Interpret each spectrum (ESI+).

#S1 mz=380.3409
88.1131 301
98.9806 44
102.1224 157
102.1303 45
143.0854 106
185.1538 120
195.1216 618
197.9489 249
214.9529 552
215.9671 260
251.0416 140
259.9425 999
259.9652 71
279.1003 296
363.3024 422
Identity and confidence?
Fragments with one fitting formula: 143.0854 C11H11+, 88.1131 C5H14N+. Formula: undetermined. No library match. Observed at 4.8 min.

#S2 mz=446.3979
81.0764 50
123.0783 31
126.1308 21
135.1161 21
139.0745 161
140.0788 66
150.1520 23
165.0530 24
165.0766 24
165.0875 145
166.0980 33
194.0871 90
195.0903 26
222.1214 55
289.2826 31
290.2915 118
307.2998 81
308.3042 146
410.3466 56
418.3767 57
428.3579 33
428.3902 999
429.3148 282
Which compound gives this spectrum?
Formula candidates: C29H52NO2+ (31% of fragment height). Top candidate: [M+H]+ of C29H51NO2. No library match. Observed at 5.0 min.

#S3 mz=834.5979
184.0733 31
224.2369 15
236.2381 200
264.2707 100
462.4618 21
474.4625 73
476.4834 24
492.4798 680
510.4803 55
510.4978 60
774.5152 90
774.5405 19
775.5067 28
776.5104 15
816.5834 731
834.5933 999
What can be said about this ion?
Tentatively the lipid Hex2Cer 32:1;O2 (C44H83NO13, [M+H]+). Observed at 5.1 min.

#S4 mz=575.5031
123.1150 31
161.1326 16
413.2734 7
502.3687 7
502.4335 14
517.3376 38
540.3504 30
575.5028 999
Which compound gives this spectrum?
Tentative composition C37H67O4+. Observed at 5.2 min.

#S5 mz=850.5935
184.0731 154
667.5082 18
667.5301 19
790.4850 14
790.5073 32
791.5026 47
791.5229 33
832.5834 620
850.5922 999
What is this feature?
Mass differences fit H2O to 832.5834. Probably PC 40:6;O, C48H84NO9P, as [M+H]+. Observed at 5.2 min.

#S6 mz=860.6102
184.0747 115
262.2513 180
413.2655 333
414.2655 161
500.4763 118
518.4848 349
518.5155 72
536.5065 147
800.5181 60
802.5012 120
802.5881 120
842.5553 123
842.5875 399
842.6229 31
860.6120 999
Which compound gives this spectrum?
Mass differences fit C12H20O10 to 536.5065. Composition C46H86NO13+; not identified further. A better scan would help confirm this. Observed at 5.3 min.

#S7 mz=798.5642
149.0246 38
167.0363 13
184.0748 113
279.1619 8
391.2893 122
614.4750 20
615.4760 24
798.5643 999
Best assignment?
Probably PC 36:4;O, C44H80NO9P, as [M+H]+. Observed at 5.5 min.

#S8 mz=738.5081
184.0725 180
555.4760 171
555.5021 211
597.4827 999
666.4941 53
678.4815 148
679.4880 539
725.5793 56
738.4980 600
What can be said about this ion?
Tentative composition C41H73NO8P+. Observed at 5.6 min.

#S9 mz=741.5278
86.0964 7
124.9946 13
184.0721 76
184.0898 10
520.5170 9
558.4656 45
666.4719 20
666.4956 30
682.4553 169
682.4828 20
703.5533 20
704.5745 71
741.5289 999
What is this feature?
Mass differences fit C3H9N to 682.4553, C2H5NO2 to 666.4956. Formula: undetermined. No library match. Observed at 5.7 min.

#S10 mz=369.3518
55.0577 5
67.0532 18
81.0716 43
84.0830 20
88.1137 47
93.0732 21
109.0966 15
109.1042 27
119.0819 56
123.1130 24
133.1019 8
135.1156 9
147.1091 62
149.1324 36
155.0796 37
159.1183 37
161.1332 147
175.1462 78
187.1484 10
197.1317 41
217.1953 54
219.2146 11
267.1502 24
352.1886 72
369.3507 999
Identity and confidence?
Fragments with one fitting formula: 161.1332 C12H17+, 149.1324 C11H17+, 133.1019 C10H13+. Formula: undetermined. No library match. Observed at 5.9 min.

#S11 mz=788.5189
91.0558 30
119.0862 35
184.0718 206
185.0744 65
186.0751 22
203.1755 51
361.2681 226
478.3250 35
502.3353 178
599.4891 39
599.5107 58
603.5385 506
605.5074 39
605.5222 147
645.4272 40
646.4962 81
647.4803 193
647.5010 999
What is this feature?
Mass differences fit C2H8NO4P to 647.5010. Composition C45H75NO8P+; not identified further. Observed at 5.9 min.

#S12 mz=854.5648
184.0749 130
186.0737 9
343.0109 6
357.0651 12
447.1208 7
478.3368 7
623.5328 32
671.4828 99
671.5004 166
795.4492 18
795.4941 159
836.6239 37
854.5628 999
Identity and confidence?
Mass differences fit C3H9N to 795.4941. Ion C48H82NNaO8P+, likely [M+Na]+ of C48H82NO8P; structure open. Likely class: Glycerophospholipids. Observed at 6.1 min.

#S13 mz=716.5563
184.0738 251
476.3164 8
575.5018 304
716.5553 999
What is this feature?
Ion C40H79NO7P+, likely [M+H]+ of C40H78NO7P; structure open. Likely class: Glycerophospholipids. Observed at 6.5 min.

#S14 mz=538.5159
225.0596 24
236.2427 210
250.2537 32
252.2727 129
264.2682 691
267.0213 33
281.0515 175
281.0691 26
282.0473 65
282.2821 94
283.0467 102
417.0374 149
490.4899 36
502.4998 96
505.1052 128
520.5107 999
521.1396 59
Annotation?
Tentatively the lipid Cer 34:1;O2 (C34H67NO3, [M+H]+). A better scan would help confirm this. Observed at 6.8 min.

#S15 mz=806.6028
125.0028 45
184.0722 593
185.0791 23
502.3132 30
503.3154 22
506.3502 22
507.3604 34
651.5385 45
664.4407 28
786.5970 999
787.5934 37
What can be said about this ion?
Tentative composition C47H85NO7P+. Another ion of the same compound would help confirm this. Observed at 6.9 min.

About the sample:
Run type: pooled QC
Method: QTOF positive mode
Project: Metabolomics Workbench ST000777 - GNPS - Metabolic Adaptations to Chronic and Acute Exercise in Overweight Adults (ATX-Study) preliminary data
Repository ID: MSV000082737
